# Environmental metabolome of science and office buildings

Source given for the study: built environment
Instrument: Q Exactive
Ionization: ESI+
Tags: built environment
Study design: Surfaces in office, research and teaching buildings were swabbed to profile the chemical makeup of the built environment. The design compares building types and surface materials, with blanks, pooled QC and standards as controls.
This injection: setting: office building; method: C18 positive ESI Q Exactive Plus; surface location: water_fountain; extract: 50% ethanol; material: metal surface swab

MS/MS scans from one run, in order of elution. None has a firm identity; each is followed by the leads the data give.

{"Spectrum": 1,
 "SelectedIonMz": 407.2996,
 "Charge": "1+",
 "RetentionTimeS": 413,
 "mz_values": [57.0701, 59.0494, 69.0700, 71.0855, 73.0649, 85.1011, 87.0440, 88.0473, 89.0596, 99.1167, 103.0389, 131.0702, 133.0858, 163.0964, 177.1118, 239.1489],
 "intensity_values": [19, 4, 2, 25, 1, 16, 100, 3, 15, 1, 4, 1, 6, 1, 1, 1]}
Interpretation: Assigned ions: 87.0440 C4H7O2+, 71.0855 C5H11+. Tentative composition C21H43O7+. Estimated probability 0.53.

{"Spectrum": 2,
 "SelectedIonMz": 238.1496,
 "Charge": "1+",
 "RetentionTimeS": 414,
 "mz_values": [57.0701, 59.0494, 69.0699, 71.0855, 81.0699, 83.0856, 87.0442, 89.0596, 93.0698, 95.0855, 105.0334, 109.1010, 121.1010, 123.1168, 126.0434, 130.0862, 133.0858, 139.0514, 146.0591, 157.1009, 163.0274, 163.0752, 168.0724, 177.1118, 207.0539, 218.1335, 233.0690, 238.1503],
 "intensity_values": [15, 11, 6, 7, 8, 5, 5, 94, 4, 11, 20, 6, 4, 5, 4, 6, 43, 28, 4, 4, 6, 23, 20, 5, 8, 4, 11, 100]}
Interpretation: No confident formula. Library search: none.

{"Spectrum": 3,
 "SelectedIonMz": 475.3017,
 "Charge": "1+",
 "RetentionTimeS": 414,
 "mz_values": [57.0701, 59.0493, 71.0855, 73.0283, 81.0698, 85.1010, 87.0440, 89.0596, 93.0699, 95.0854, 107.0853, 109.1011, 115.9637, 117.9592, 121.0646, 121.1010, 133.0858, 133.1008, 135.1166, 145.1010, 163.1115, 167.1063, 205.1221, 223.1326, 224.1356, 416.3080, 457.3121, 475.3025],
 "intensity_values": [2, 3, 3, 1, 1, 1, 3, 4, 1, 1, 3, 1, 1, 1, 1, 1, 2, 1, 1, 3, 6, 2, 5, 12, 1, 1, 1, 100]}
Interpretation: Fragments with one fitting formula: 163.1115 C11H15O+, 145.1010 C11H13+, 89.0596 C4H9O2+, 87.0440 C4H7O2+, 71.0855 C5H11+. Commonly read as 89.0596 (polyethylene glycol unit), though other structures fit. Tentative formulas, best first: C23H43N2O8+ (93% of fragment height). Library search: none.

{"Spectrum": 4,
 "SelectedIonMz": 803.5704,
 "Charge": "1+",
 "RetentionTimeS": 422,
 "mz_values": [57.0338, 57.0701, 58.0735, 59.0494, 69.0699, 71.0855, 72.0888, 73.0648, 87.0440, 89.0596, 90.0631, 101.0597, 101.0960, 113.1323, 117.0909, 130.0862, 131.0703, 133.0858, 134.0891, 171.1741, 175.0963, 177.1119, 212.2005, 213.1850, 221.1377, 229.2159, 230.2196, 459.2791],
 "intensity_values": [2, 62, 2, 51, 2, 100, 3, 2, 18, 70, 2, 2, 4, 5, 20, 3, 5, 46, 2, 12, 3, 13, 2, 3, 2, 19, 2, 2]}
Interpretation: Fragments with one fitting formula: 117.0909 C6H13O2+, 89.0596 C4H9O2+, 71.0855 C5H11+, 59.0494 C3H7O+, 57.0701 C4H9+. Commonly read as 89.0596 (polyethylene glycol unit), though other structures fit. No confident formula. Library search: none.

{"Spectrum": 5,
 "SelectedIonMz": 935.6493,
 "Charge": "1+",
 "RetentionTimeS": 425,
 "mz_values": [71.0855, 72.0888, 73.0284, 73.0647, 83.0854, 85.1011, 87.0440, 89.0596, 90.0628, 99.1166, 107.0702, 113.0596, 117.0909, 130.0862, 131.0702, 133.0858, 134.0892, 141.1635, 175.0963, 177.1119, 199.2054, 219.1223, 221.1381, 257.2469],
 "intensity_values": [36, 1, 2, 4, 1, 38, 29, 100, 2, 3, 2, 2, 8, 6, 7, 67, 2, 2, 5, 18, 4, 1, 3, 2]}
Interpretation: Tentative composition C46H95O18+. Another ion of the same compound would help confirm this. Estimated probability 0.66.

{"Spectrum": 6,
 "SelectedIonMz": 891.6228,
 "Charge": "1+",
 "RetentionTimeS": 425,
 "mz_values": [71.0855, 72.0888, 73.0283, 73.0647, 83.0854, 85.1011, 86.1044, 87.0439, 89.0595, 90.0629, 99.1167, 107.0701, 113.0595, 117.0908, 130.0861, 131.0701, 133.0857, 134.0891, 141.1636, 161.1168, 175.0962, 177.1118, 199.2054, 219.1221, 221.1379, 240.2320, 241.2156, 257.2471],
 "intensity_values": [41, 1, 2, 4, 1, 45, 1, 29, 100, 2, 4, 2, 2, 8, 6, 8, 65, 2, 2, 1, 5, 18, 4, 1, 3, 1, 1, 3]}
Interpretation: Tentative composition C44H91O17+. Another ion of the same compound would help confirm this. Estimated probability 0.61.

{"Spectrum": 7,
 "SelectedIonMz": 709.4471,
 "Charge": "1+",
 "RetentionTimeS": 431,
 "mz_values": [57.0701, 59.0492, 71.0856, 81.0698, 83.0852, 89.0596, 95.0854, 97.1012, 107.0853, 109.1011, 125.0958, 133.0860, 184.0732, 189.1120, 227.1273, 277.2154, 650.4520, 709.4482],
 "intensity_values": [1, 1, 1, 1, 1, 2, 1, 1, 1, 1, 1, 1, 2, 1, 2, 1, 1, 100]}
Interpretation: Fragments with one fitting formula: 125.0958 C8H13O+, 109.1011 C8H13+, 97.1012 C7H13+, 89.0596 C4H9O2+, 81.0698 C6H9+. Commonly read as 89.0596 (polyethylene glycol unit), though other structures fit. No confident formula. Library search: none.

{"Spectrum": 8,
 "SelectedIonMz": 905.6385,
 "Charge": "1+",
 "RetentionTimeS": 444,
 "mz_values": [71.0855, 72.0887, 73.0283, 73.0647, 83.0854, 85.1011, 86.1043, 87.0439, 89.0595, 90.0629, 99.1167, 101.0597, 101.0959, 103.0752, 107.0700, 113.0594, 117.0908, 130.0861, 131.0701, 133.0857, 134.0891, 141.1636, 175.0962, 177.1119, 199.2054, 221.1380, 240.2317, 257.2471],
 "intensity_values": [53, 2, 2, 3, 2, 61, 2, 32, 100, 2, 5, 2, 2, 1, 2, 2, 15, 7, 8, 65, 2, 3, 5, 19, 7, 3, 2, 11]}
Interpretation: Fragments: 89.0595 C4H9O2+, 85.1011 C6H13+, 71.0855 C5H11+. Tentative composition C45H93O17+. Estimated probability 0.58.
Structure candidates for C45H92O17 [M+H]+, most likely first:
- CCCCCCCCCCCCCOCCOCCOCCOCCOCCOCCOCCOCCOCCOCCOCCOCCOCCOCCOCCOCCO 0.30
- not listed 0.70

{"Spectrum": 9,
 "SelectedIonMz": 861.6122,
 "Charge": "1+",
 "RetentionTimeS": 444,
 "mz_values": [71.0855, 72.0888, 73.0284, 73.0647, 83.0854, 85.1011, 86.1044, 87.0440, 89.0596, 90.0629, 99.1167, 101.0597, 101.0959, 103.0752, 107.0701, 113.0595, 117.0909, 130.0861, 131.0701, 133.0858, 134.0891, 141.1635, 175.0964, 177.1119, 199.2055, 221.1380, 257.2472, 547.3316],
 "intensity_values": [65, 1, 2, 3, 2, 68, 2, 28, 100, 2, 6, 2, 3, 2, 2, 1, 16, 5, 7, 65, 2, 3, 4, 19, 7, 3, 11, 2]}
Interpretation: Assigned ions: 89.0596 C4H9O2+, 87.0440 C4H7O2+, 85.1011 C6H13+, 71.0855 C5H11+. [M+H]+ of C43H88O16; a weak lead is CCCCCCCCCCCCCOCCOCCOCCOCCOCCOCCOCCOCCOCCOCCOCCOCCOCCOCCOCCO or something close to it. Estimated probability 0.56.
Structure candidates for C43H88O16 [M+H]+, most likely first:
- CCCCCCCCCCCCCOCCOCCOCCOCCOCCOCCOCCOCCOCCOCCOCCOCCOCCOCCOCCO 0.56
- CC(C)CCCCCCCCCCOCCOCCOCCOCCOCCOCCOCCOCCOCCOCCOCCOCCOCCOCCOCCO 0.12
- not listed 0.32

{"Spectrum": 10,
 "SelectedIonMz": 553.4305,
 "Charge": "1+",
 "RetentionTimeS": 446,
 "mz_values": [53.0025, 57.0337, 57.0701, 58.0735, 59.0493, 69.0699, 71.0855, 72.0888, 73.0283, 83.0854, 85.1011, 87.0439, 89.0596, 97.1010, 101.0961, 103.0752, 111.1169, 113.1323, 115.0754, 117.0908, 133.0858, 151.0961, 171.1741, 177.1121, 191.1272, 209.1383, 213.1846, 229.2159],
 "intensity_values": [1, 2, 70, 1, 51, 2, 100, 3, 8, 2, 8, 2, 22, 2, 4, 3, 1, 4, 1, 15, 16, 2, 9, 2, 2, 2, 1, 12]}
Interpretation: Tentative composition C29H61O9+. Class: Organooxygen compounds. Estimated probability 0.77.

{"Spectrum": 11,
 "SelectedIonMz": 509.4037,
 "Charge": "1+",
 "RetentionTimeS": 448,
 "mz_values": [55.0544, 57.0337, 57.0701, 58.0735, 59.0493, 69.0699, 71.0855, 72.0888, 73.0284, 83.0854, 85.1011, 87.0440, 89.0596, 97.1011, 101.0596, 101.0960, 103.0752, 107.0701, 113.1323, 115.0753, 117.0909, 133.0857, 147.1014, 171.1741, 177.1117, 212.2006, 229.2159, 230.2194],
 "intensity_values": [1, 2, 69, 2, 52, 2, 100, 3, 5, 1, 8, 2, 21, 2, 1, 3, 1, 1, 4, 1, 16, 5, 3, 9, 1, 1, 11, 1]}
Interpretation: Tentative composition C27H57O8+. Class: Organooxygen compounds. Estimated probability 0.81.

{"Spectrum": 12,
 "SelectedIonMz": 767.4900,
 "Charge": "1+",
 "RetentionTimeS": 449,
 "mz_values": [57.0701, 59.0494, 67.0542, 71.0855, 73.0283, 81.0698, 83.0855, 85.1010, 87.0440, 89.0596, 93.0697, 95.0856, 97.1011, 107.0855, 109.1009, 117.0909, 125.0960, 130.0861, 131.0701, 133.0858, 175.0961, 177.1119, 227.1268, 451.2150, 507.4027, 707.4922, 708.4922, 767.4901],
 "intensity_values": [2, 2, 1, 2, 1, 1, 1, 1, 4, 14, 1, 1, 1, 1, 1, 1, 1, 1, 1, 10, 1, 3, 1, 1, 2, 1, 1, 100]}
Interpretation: Tentative composition C37H76KO13+. Another ion of the same compound would help confirm this. Estimated probability 0.69.

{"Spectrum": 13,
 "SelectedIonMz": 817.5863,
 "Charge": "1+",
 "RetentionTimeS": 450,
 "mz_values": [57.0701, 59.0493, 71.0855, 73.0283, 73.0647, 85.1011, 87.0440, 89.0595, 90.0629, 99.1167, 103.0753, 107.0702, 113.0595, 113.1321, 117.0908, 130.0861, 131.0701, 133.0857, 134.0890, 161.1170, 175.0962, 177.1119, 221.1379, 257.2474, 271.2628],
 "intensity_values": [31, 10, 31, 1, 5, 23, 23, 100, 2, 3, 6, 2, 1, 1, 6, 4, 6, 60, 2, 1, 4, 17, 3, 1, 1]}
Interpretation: Tentative composition C41H85O15+. Class: Organooxygen compounds. Estimated probability 0.80.

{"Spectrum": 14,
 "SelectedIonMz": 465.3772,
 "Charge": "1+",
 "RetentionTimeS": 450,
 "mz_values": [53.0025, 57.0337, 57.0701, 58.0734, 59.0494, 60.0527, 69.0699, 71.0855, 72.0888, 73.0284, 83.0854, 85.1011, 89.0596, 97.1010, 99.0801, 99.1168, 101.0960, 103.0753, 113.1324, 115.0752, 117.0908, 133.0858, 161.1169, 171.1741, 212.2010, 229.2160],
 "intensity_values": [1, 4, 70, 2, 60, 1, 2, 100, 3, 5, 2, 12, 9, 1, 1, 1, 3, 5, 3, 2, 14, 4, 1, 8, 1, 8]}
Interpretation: Tentative composition C25H53O7+. Class: Organooxygen compounds. Estimated probability 0.88.

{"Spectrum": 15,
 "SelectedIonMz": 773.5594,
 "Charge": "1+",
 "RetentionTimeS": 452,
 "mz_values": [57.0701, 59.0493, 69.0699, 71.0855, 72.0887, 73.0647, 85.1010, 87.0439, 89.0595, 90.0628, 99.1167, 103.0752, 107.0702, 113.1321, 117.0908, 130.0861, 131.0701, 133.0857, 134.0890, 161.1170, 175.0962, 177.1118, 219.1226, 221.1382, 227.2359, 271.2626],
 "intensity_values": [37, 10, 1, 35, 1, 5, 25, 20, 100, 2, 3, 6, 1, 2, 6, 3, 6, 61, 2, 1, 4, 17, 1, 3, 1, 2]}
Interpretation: Fragment formulas: 89.0595 C4H9O2+, 57.0701 C4H9+. Tentative composition C39H81O14+. Class: Organooxygen compounds. Estimated probability 0.82.

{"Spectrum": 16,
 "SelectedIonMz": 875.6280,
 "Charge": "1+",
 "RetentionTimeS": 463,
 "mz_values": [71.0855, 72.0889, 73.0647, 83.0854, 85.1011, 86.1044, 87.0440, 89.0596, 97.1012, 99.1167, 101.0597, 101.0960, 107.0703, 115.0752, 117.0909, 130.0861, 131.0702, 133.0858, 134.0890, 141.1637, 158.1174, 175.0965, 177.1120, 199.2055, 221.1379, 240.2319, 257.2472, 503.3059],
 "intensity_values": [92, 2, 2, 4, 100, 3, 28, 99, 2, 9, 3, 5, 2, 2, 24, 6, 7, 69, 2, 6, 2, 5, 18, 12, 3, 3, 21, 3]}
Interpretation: Tentative composition C44H91O16+. Another ion of the same compound would help confirm this. Estimated probability 0.55.

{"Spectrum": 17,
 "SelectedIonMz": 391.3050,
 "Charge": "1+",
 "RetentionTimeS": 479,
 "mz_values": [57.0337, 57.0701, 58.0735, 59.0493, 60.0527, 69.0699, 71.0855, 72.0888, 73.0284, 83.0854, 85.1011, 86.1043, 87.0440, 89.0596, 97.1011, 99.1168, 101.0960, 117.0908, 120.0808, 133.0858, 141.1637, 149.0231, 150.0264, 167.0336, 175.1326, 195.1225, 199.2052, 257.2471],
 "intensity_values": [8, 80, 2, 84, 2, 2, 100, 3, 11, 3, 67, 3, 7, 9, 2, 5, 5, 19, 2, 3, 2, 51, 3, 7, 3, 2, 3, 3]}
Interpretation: Fragment formulas: 71.0855 C5H11+, 59.0493 C3H7O+. Tentative composition C21H43O6+. Estimated probability 0.60.

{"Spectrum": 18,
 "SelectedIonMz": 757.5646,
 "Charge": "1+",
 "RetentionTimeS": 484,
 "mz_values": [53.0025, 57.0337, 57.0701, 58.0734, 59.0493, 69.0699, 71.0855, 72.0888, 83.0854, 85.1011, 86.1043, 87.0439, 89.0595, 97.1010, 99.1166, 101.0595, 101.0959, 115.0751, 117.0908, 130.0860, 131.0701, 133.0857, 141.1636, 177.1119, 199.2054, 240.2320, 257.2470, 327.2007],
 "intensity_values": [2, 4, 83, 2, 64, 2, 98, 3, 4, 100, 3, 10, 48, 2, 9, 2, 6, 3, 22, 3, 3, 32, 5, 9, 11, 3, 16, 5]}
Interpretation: Likely formula C39H80O13 ([M+H]+, ion C39H81O13+). Estimated probability 0.90.
Structure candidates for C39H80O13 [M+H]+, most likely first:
- CCCCCCCCCCCCCCCOCCOCCOCCOCCOCCOCCOCCOCCOCCOCCOCCOCCO 0.30
- not listed 0.70

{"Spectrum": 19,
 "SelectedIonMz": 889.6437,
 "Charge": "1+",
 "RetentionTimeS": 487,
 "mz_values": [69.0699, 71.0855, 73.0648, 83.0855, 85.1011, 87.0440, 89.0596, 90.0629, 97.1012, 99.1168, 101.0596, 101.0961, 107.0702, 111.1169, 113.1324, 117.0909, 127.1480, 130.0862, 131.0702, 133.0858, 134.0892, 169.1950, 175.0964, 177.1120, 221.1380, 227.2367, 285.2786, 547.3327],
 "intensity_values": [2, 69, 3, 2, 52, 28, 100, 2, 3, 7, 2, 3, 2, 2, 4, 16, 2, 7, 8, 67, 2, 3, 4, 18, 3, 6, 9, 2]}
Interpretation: Main product ions: 89.0596 C4H9O2+, 71.0855 C5H11+. Tentative composition C45H93O16+. Estimated probability 0.75.
